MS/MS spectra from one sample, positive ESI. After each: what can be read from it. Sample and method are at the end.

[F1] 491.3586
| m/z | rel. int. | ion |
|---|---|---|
| 133.0851 | 4 |  |
| 253.1328 | 4 |  |
| 255.2297 | 7 |  |
| 283.2644 | 100 | C18H35O2+ |
| 284.2689 | 19 |  |
| 309.2807 | 11 |  |
Tentatively CCCCCCCCCCCCCCCC(=O)OCCOCCOCCOCCOCC(=O)O or a related isomer (C26H50O8, [M+H]+). This scan alone may not settle the call. tR 448 s.
Candidates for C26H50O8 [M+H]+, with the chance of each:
0.67 CCCCCCCCCCCCCCCC(=O)OCCOCCOCCOCCOCC(=O)O
0.33 something else

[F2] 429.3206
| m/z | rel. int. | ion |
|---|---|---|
| 75.9500 | 5 |  |
| 87.0428 | 7 |  |
| 123.1208 | 6 |  |
| 133.0881 | 4 |  |
| 149.1349 | 5 |  |
| 158.1866 | 6 |  |
| 165.0928 | 5 |  |
| 177.1132 | 4 |  |
| 265.2596 | 5 |  |
| 283.2642 | 100 | C18H35O2+ |
| 284.2695 | 16 |  |
| 309.2695 | 5 |  |
| 310.2874 | 6 |  |
| 322.3093 | 4 |  |
| 405.3195 | 4 |  |
| 427.3021 | 10 |  |
| 429.3217 | 97 | precursor |
Best ion formula, uncertain: C24H45O6+. tR 452 s.

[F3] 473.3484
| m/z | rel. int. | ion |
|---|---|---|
| 95.0842 | 8 |  |
| 283.2638 | 100 | C18H35O2+ |
| 284.2714 | 17 |  |
| 309.2788 | 4 | C20H37O2+ |
| 419.2497 | 8 |  |
| 470.3192 | 7 |  |
| 471.3452 | 7 |  |
| 473.3537 | 15 |  |
Best ion formula, uncertain: C26H49O7+. This ion alone may not settle the call. tR 452 s.

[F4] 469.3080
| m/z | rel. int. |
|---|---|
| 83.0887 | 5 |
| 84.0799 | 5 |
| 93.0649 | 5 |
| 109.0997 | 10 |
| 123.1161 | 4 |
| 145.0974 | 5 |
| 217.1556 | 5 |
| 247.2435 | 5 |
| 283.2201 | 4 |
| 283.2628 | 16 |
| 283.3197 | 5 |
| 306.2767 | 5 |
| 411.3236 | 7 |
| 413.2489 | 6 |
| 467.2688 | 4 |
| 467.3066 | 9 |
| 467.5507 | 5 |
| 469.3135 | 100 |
Fragments with one fitting formula: 123.1161 C9H15+, 84.0799 C5H10N+. Commonly read as 84.0799 (lysine or pipecolate immonium), though other structures fit. tR 452 s.

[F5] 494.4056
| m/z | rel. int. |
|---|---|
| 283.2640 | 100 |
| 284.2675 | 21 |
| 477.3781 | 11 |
The ion is C26H56NO7+. Some main peaks are unassigned, so the spectrum may be mixed. tR 456 s.

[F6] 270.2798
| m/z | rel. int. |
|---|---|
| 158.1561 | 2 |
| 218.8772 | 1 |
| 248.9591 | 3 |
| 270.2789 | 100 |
Best ion formula, uncertain: C17H36NO+. This scan alone may not settle the call. tR 458 s.

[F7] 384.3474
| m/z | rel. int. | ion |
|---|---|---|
| 86.0603 | 4 | C4H8NO+ |
| 95.0856 | 9 | C7H11+ |
| 100.0757 | 5 | C5H10NO+ |
| 111.1129 | 5 |  |
| 114.0923 | 6 |  |
| 125.0958 | 5 | C8H13O+ |
| 163.1499 | 4 |  |
| 198.1826 | 4 |  |
| 254.2583 | 6 |  |
| 303.3153 | 6 |  |
| 321.3154 | 11 | C22H41O+ |
| 322.3229 | 4 |  |
| 338.3429 | 100 | C22H44NO+ |
| 339.3432 | 21 |  |
C23H46NO3+; most likely C23H45NO3 as [M+H]+. No structure assigned. Likely class: Carboxylic acids and derivatives. tR 461 s.

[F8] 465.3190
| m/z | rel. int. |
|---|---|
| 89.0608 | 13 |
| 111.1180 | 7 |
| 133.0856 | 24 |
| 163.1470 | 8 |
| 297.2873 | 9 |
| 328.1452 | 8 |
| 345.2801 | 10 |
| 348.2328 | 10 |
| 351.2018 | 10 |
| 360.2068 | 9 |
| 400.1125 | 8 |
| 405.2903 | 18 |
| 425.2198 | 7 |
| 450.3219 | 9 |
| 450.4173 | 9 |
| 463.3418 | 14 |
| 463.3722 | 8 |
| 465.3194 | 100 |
Best ion formula, uncertain: C27H45O6+. This scan alone may not settle the call. tR 461 s.

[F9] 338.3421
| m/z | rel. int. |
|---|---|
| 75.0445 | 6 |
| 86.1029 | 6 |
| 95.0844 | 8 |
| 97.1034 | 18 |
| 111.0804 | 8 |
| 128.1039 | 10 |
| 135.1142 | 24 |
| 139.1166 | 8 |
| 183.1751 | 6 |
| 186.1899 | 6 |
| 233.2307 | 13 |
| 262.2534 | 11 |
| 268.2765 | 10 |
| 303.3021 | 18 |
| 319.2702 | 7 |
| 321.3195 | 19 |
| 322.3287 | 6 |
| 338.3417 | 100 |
The ion is C22H44NO+. tR 461 s.

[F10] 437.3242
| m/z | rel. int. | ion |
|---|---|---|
| 80.9745 | 1 |  |
| 81.0680 | 3 |  |
| 89.0575 | 1 |  |
| 93.0714 | 1 |  |
| 98.9839 | 15 |  |
| 107.0886 | 1 |  |
| 116.9939 | 2 |  |
| 123.1195 | 1 |  |
| 163.1395 | 1 |  |
| 182.0024 | 1 |  |
| 209.1548 | 1 |  |
| 261.2173 | 1 | C16H30NaO+ |
| 267.1772 | 1 |  |
| 279.2232 | 1 |  |
| 280.2339 | 1 |  |
| 281.2380 | 1 |  |
| 435.3127 | 1 |  |
| 437.3243 | 100 | precursor |
Best ion formula, uncertain: C24H46NaO5+. This ion alone may not settle the call. tR 463 s.

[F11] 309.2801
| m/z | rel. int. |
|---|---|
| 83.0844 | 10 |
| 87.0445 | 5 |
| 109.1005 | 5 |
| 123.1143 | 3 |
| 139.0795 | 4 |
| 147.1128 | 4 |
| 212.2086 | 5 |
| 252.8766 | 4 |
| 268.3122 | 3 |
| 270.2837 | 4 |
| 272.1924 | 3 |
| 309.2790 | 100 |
The ion is C20H37O2+. This scan alone may not settle the call. tR 463 s.

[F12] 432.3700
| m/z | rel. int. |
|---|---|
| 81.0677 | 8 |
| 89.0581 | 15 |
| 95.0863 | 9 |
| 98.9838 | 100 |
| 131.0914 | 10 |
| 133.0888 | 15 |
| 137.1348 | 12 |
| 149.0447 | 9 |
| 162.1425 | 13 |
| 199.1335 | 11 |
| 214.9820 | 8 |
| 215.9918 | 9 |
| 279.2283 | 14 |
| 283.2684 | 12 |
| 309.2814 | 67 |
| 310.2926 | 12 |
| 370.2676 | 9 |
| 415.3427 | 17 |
Best ion formula, uncertain: C24H50NO5+. This scan alone may not settle the call. Some main peaks are unassigned, so the spectrum may be mixed. tR 464 s.

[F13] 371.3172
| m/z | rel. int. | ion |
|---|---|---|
| 81.0696 | 14 | C6H9+ |
| 105.0718 | 6 |  |
| 109.1009 | 6 | C8H13+ |
| 119.0892 | 6 |  |
| 125.0955 | 6 | C8H13O+ |
| 149.1376 | 13 |  |
| 169.0318 | 6 |  |
| 201.1586 | 9 |  |
| 247.2402 | 13 |  |
| 265.1878 | 8 |  |
| 265.2457 | 9 |  |
| 281.0526 | 6 |  |
| 283.0565 | 8 |  |
| 285.0124 | 21 |  |
| 288.9604 | 7 |  |
| 309.2765 | 100 | C20H37O2+ |
| 310.2857 | 15 |  |
| 311.2936 | 7 | C20H39O2+ |
The ion is C22H43O4+. This scan alone may not settle the call. tR 466 s.

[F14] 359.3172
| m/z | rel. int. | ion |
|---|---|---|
| 83.0875 | 9 |  |
| 85.1011 | 31 | C6H13+ |
| 95.0854 | 33 | C7H11+ |
| 97.1022 | 10 |  |
| 109.0989 | 9 |  |
| 112.1255 | 9 |  |
| 114.1379 | 8 |  |
| 123.1160 | 8 | C9H15+ |
| 139.1491 | 8 |  |
| 157.1041 | 9 |  |
| 165.1641 | 10 | C12H21+ |
| 267.2686 | 66 | C18H35O+ |
| 268.2810 | 16 |  |
| 285.2824 | 13 |  |
| 303.2883 | 12 | C18H39O3+ |
| 341.3066 | 100 |  |
| 342.2987 | 8 |  |
| 357.2870 | 9 |  |
The ion is C21H43O4+. This scan alone may not settle the call. tR 467 s.

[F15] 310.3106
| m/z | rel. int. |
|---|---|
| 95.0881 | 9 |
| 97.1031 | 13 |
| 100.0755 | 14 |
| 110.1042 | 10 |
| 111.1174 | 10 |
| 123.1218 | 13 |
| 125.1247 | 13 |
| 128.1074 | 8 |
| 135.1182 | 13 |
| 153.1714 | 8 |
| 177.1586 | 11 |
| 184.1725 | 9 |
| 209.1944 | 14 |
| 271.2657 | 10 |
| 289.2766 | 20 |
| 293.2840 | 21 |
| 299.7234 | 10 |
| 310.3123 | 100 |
Formula candidates: C20H40NO+ (28% of fragment height). The first would be C20H39NO as [M+H]+. Under C20H40NO+: peaks explained: 293.2840 C20H37O+, 128.1074 C7H14NO+, 111.1174 C8H15+, 100.0755 C5H10NO+. Neutral losses: NH3 to 293.2840. tR 468 s.

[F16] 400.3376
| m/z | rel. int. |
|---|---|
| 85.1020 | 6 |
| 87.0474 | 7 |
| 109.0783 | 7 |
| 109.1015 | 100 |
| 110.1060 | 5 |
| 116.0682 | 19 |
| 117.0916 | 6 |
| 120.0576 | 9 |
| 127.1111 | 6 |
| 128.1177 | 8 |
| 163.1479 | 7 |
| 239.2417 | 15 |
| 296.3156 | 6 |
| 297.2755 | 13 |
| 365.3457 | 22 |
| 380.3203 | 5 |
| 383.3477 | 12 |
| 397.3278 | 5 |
Fragments with one fitting formula: 163.1479 C12H19+, 128.1177 C6H14N3+, 117.0916 C6H13O2+, 109.1015 C8H13+, 85.1020 C6H13+. tR 469 s.

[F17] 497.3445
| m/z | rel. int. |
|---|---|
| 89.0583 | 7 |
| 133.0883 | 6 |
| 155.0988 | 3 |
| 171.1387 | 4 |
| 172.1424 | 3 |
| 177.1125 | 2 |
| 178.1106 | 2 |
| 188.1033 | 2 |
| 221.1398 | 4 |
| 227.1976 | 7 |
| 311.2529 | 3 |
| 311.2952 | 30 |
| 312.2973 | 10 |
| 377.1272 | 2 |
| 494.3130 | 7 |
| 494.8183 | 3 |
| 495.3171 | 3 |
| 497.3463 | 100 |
Best ion formula, uncertain: C28H49O7+. This scan alone may not settle the call. tR 471 s.

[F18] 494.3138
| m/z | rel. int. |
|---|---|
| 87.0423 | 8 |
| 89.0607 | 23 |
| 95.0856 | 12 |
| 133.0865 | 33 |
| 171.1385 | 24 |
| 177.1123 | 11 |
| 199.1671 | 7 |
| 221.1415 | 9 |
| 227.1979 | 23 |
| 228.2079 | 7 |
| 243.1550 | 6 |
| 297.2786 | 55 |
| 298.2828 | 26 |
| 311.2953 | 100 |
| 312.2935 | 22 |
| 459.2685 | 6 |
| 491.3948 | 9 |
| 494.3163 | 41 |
Fragments with one fitting formula: 171.1385 C10H19O2+, 95.0856 C7H11+. tR 471 s.

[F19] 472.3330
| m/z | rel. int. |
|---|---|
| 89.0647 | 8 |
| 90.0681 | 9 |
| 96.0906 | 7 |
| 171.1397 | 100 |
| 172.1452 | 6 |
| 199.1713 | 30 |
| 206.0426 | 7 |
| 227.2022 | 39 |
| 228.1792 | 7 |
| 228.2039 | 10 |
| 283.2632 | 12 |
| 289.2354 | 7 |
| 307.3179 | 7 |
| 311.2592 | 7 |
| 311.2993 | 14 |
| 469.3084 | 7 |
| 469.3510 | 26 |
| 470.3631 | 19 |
Unassigned. tR 472 s.

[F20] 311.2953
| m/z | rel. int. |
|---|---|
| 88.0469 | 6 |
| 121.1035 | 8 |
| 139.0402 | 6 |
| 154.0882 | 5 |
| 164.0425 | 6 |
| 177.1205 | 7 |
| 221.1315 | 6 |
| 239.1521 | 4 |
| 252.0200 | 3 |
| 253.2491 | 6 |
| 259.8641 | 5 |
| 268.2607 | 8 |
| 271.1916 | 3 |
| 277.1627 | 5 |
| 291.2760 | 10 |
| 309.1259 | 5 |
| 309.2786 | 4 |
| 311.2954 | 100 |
Best ion formula, uncertain: C20H39O2+. This scan alone may not settle the call. tR 472 s.

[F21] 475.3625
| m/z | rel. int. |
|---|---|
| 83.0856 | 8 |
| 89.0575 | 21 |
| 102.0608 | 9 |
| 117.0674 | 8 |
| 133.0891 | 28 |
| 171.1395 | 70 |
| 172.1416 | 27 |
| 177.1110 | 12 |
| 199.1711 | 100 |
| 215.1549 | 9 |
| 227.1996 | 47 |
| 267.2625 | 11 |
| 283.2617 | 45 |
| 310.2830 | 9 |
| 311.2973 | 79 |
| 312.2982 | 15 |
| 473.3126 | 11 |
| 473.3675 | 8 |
Best ion formula, uncertain: C26H51O7+. This scan alone may not settle the call. tR 472 s.

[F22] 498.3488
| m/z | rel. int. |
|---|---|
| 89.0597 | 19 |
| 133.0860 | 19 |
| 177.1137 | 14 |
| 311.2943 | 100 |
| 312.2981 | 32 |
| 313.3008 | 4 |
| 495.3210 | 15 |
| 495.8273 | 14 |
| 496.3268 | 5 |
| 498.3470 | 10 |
Fragments with one fitting formula: 89.0597 C4H9O2+. Commonly read as 89.0597 (polyethylene glycol unit), though other structures fit. tR 473 s.

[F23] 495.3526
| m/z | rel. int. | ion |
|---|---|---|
| 89.0595 | 20 |  |
| 133.0859 | 24 |  |
| 177.1141 | 11 |  |
| 221.1386 | 4 |  |
| 311.2952 | 100 | C20H39O2+ |
| 312.2982 | 23 |  |
Best ion formula, uncertain: C24H52N2O6P+. This scan alone may not settle the call. tR 474 s.

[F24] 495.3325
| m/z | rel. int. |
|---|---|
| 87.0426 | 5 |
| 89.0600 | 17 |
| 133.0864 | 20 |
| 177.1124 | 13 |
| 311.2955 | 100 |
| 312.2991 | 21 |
Fragments with one fitting formula: 89.0600 C4H9O2+. Commonly read as 89.0600 (polyethylene glycol unit), though other structures fit. tR 475 s.

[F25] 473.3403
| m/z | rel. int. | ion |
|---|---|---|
| 89.0601 | 24 |  |
| 133.0867 | 27 |  |
| 177.1116 | 13 |  |
| 267.2709 | 5 |  |
| 311.2953 | 100 | C20H39O2+ |
| 312.2995 | 24 |  |
| 313.3011 | 5 |  |
Tentatively Phylloquinone, CC(=CCC1=C(C)C(=O)c2ccccc2C1=O)CCCC(C)CCCC(C)CCCC(C)C or a related isomer (C31H46O2, [M+Na]+). This scan alone may not settle the call. tR 476 s.
Candidates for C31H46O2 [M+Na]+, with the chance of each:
0.52 Phylloquinone, CC(=CCC1=C(C)C(=O)c2ccccc2C1=O)CCCC(C)CCCC(C)CCCC(C)C
0.48 something else

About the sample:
Species: Homo sapiens
Instrument: maXis impact HD
Method: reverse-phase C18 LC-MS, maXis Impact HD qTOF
Material: stool (fecal swab)
Extract: 90% ethanol-water
Data set: American Gut Phase 1 - Metabolomics
